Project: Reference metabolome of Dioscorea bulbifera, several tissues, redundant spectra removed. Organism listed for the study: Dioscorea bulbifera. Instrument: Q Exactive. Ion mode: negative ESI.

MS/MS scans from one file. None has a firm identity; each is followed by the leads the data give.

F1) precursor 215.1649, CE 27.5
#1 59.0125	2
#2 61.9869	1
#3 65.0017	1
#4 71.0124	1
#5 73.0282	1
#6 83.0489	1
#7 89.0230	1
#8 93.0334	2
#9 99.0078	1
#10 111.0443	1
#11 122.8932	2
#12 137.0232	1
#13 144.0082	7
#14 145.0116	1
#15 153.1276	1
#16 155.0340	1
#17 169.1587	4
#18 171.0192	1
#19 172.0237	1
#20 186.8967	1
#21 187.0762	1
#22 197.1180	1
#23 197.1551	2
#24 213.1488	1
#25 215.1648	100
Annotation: Assigned ions: 197.1551 C12H21O2-, 153.1276 C10H17O-, 111.0443 C6H7O2-. Tentative composition C12H23O3-.

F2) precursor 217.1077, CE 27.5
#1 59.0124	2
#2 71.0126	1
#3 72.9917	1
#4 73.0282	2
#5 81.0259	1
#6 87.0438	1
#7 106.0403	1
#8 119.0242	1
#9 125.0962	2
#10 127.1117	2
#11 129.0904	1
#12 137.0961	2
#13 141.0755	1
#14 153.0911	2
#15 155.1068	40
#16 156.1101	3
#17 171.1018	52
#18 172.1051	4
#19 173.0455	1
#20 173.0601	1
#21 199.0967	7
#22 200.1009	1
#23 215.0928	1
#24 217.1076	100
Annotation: Mass differences fit H2O to 199.0967, CH2O2 to 171.1018.

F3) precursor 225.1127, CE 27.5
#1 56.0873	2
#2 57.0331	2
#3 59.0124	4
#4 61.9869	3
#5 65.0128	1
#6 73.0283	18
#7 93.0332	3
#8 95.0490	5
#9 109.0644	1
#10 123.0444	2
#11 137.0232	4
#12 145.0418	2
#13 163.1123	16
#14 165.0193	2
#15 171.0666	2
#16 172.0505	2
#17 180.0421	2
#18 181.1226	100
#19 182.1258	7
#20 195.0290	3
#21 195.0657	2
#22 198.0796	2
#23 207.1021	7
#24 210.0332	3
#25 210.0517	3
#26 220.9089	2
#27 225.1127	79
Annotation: Tentative composition C12H17O4-. This spectrum alone may not be enough to confirm it. (p = 0.76)

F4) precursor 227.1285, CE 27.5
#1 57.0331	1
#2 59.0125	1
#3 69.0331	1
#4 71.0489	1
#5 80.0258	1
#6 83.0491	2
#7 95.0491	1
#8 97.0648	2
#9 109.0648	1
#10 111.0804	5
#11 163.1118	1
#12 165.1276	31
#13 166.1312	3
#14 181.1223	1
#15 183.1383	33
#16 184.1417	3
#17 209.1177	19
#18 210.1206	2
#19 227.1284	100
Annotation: Tentative composition C12H19O4-. This spectrum alone may not be enough to confirm it. (p = 0.84)

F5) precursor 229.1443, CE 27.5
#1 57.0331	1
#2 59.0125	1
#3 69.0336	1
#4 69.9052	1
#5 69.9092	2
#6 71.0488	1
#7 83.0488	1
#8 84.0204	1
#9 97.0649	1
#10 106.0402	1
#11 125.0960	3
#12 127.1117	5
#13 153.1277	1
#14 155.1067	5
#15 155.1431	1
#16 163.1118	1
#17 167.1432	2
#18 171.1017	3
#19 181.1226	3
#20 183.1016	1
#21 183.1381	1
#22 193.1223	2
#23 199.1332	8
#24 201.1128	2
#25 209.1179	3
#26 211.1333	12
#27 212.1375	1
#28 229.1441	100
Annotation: Mass differences fit H2O to 211.1333, C2H4 to 201.1128, CH2O to 199.1332, 2 H2O to 193.1223.

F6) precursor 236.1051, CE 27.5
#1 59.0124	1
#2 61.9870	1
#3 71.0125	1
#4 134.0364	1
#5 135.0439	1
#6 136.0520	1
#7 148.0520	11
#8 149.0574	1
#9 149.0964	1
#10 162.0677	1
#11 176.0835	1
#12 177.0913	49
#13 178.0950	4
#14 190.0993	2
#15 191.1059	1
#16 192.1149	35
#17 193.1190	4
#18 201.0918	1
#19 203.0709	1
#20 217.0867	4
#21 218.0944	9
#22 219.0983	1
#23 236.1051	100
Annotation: Mass differences fit H2O to 218.0944, CO2 to 192.1149.

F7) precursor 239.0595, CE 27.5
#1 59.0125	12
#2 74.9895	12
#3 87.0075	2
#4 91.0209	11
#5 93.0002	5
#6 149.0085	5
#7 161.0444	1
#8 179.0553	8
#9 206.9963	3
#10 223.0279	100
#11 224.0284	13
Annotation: Ranked ion formulas (unconfirmed): C8H15O6S-, score 0.09.

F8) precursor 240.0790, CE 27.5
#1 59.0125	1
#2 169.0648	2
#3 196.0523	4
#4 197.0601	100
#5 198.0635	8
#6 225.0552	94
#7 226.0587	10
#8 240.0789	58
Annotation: Likely metal adduct ion. (p = 0.52)

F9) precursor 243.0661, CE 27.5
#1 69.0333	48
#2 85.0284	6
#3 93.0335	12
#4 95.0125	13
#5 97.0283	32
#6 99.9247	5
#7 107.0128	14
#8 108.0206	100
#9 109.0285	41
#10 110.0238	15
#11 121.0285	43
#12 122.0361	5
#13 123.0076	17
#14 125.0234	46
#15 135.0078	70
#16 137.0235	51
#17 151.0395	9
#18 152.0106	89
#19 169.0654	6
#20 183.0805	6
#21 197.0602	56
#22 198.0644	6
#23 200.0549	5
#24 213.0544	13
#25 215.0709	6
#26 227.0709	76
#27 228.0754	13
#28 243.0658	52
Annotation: Mass differences fit CH2O2 to 197.0602. Small ions: 122.0361 C5H4N3O-, 108.0206 C4H2N3O-.

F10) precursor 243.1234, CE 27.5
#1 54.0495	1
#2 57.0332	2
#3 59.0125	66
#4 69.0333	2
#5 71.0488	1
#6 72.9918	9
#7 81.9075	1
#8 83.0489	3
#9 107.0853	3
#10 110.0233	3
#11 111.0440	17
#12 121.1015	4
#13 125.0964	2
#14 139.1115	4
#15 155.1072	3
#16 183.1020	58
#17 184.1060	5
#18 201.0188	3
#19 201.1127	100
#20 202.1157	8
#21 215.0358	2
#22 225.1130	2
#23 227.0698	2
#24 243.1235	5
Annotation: Mass differences fit C2H2O to 201.1127, C2H4O2 to 183.1020.

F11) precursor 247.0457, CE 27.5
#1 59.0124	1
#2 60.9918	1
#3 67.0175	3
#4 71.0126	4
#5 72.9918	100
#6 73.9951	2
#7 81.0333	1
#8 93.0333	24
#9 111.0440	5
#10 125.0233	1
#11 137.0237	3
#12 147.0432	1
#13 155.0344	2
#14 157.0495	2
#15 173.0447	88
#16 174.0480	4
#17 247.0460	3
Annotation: The ion is C9H11O8-.

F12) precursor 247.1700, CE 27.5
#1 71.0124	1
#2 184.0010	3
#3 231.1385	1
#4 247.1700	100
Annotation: Tentative composition C16H23O2-.

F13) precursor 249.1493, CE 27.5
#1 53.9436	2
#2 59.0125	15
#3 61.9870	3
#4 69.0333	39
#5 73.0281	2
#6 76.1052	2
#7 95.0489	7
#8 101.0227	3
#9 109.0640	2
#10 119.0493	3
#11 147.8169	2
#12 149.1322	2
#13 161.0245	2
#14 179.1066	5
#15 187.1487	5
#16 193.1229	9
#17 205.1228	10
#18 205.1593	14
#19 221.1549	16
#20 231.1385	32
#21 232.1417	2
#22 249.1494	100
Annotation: Tentative composition C15H21O3-. This spectrum alone may not be enough to confirm it. (p = 0.54)

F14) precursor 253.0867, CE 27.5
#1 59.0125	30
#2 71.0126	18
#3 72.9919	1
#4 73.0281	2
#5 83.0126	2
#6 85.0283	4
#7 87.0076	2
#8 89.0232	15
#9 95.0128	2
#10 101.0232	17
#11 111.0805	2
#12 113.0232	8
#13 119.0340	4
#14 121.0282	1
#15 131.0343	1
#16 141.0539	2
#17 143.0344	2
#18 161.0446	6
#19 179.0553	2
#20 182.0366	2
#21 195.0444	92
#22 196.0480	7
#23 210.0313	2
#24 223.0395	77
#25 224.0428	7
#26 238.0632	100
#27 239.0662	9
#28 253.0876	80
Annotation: Ranked ion formulas (unconfirmed): C16H13O3-, score 0.92.

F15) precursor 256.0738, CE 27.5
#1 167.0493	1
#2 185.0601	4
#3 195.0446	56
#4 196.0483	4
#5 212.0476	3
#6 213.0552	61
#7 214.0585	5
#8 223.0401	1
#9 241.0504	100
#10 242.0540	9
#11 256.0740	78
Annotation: C13H10N3O3-; most likely C13H11N3O3 as [M-H]-. No structure assigned.

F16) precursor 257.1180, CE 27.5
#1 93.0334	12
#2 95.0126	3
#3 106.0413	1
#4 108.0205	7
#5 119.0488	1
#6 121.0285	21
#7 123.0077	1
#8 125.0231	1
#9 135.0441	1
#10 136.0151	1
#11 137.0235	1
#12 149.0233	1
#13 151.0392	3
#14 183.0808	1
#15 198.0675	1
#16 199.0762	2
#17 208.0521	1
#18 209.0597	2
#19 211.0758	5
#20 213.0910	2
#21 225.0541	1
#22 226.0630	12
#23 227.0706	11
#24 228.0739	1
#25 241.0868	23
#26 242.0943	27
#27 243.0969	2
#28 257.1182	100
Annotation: Fragment formulas: 241.0868 C15H13O3-, 121.0285 C7H5O2-. [M-H]- of C16H18O3; a weak lead is 3-[2-(3,5-dimethoxyphenyl)ethyl]phenol, COc1cc(CCc2cccc(O)c2)cc(OC)c1 or something close to it. Likely class: Stilbenes. (p = 0.50).
Structure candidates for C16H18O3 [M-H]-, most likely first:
- 3-[2-(3,5-dimethoxyphenyl)ethyl]phenol, COc1cc(CCc2cccc(O)c2)cc(OC)c1 35%
- 3'-O-Methylbatatasin III, COc1cccc(CCc2cc(O)cc(OC)c2)c1 12%
- not listed 53%

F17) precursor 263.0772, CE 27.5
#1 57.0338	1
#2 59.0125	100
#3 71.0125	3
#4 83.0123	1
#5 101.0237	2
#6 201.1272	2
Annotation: Ranked ion formulas (unconfirmed): C11H11N4O4-, score 0.13.

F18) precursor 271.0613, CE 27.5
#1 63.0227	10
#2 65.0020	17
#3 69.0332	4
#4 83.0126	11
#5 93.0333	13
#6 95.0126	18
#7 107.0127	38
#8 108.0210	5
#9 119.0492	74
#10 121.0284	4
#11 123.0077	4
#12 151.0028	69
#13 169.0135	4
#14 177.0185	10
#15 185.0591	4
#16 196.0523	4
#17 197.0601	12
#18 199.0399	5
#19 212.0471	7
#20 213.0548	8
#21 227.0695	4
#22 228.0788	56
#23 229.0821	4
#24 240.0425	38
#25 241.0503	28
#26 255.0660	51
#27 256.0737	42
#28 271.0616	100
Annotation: Main product ions: 241.0503 C14H9O4-, 213.0548 C13H9O3-, 199.0399 C12H7O3-, 197.0601 C13H9O2-, 177.0185 C9H5O4-, 119.0492 C8H7O-. [M-H]- of C15H12O5; best candidate, uncertain: naringenin, O=C1CC(c2ccc(O)cc2)Oc2cc(O)cc(O)c21.

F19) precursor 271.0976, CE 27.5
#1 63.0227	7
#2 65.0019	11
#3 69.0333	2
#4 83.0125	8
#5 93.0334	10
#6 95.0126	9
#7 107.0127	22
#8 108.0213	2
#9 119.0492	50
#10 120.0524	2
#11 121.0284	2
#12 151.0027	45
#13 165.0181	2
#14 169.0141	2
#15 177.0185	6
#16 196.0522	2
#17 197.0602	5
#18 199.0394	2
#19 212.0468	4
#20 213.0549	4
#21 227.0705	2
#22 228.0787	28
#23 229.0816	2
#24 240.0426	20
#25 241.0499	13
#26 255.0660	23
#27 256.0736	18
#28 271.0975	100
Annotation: Fragments: 255.0660 C15H11O4-, 241.0499 C14H9O4-, 177.0185 C9H5O4-. The ion is C16H15O4-. (p = 0.97)
